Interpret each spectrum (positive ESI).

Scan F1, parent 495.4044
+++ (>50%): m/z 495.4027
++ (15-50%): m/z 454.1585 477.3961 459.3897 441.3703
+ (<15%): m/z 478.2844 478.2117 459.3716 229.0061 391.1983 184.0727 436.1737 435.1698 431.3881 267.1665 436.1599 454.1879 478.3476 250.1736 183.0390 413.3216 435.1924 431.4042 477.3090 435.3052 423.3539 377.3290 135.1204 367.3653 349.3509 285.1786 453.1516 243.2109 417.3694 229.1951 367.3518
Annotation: Best ion formula, uncertain: C30H55O5+. RT = 1.5 min

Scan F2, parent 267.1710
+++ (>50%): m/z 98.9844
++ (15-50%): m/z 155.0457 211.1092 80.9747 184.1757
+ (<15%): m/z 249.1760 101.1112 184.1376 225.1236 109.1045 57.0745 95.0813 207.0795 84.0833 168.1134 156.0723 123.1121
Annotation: Mass differences fit C4H8 to 211.1092. Candidate ion formulas, none certain: C12H28O4P+, score 0.10. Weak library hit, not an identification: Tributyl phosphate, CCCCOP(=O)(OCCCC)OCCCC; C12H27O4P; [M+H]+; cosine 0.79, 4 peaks. RT = 1.2 min

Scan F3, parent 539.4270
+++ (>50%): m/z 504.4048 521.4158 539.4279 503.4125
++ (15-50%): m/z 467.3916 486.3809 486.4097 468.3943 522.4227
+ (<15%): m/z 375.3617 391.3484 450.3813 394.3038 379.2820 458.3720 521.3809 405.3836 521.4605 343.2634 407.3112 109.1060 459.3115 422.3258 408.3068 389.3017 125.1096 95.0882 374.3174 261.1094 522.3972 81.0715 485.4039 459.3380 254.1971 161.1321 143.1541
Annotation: Best ion formula, uncertain: C30H60NaO6+. RT = 1.2 min

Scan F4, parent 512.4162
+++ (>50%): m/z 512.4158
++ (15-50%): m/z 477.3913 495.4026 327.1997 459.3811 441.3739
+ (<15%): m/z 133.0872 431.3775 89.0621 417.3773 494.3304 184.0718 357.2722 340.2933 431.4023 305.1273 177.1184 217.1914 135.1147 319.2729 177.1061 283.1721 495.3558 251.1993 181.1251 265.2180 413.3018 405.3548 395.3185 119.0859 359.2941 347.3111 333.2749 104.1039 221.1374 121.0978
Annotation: Best ion formula, uncertain: C26H58NO8+. This scan alone may not settle the call. RT = 1.2 min

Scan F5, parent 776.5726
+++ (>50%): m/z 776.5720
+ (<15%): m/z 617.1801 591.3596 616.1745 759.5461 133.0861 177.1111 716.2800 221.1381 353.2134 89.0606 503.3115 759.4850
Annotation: Best ion formula, uncertain: C38H82NO14+. The call may need more than this one scan. RT = 1.4 min

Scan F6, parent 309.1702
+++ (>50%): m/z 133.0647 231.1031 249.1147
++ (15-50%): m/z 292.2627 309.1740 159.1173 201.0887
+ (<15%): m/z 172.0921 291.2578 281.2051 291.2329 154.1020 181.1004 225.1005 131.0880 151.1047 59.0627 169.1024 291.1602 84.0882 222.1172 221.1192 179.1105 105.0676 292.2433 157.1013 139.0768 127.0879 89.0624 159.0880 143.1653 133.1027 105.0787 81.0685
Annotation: Candidate ion formulas, none certain: C18H21N4O+, score 0.53. Top candidate: [M+H]+ of C18H20N4O. Assuming C18H21N4O+: fragment formulas: 291.1602 C18H19N4+, 181.1004 C14H13+, 159.1173 C12H15+, 133.0647 C9H9O+. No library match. RT = 1.2 min

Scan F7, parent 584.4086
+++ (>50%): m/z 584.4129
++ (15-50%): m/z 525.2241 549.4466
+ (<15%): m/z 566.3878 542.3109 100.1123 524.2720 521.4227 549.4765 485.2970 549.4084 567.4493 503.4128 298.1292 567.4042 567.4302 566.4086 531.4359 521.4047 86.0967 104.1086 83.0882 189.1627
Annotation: Low-mass fragments fit 100.1123 C6H14N+, 86.0967 C5H12N+. No confident formula. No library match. RT = 1.4 min

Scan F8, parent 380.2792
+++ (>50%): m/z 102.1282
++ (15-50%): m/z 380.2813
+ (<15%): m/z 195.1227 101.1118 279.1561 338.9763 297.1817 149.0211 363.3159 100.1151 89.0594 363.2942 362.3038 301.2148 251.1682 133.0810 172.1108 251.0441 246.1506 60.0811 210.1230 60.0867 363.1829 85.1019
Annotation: Low-mass fragments fit 102.1282 C6H16N+. Candidate ion formulas, none certain: C22H38NO4+, score 0.43. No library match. RT = 1.2 min

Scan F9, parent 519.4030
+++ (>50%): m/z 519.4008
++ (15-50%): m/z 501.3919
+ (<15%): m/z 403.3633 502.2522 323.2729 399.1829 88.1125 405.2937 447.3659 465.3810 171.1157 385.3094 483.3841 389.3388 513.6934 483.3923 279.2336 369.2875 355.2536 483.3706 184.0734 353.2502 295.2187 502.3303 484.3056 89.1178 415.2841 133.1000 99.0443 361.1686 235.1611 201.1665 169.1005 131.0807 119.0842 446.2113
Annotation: Mass differences fit H2O to 501.3919. Low-mass fragments fit 88.1125 C5H14N+. No confident formula. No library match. RT = 1.3 min

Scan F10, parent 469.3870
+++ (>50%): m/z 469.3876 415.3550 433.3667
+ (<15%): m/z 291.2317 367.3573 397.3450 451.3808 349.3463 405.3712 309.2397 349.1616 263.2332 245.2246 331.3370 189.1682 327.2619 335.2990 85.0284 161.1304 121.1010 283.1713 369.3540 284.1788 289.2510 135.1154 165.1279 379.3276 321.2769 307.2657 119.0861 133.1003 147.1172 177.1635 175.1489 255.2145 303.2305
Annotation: Likely formula C28H52O5 ([M+H]+, ion C28H53O5+). RT = 1.3 min.
Peaks:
  349.3463 C24H45O+
  367.3573 C24H47O2+
  397.3450 C28H45O+
  405.3712 C27H49O2+
  415.3550 C28H47O2+
  433.3667 C28H49O3+
  451.3808 C28H51O4+
  469.3876 C28H53O5+ precursor

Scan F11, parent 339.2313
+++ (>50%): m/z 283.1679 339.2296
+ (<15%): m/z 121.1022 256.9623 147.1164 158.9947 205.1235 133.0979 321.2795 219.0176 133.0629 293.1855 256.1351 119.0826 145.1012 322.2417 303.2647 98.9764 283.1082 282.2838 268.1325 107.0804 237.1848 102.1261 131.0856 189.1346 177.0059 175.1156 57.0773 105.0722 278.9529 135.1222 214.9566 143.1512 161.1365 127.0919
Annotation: Low-mass fragments fit 147.1164 C11H15+. Candidate ion formulas, none certain: C23H31O2+, score 0.41. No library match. RT = 1.2 min

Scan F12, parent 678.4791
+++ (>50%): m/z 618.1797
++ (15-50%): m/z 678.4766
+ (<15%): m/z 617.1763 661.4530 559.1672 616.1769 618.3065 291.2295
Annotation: Best ion formula, uncertain: C35H68NO11+. Much of the strong signal is not assigned to this ion. RT = 1.3 min

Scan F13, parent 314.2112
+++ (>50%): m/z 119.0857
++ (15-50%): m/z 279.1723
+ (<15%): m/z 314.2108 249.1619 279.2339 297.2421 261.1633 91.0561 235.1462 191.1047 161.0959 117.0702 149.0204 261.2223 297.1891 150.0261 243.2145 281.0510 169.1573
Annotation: Low-mass fragments fit 119.0857 C9H11+. Candidate ion formulas, none certain: C20H28NO2+, score 0.37. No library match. RT = 1.3 min

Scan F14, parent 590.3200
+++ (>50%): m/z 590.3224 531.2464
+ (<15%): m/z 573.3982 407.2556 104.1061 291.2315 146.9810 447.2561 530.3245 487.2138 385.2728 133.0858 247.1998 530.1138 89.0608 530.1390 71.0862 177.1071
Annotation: Probably LPC 22:6, C30H50NO7P, as [M+Na]+. RT = 1.3 min.
Peaks:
  104.1061 C5H14NO+
  291.2315 C19H31O2+
  531.2464 C27H41NaO7P+
  590.3224 C30H50NNaO7P+ precursor

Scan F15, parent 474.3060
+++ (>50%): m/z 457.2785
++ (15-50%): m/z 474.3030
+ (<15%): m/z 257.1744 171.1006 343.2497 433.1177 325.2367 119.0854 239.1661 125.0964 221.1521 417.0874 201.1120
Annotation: No confident formula. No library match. RT = 1.2 min

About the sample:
Method: positive mode
Run type: pooled QC
Data set: Metabolomics Workbench ST000673 - GNPS - Lipidomics in (SIDS) Sudden Infant Death Syndrome
Tags: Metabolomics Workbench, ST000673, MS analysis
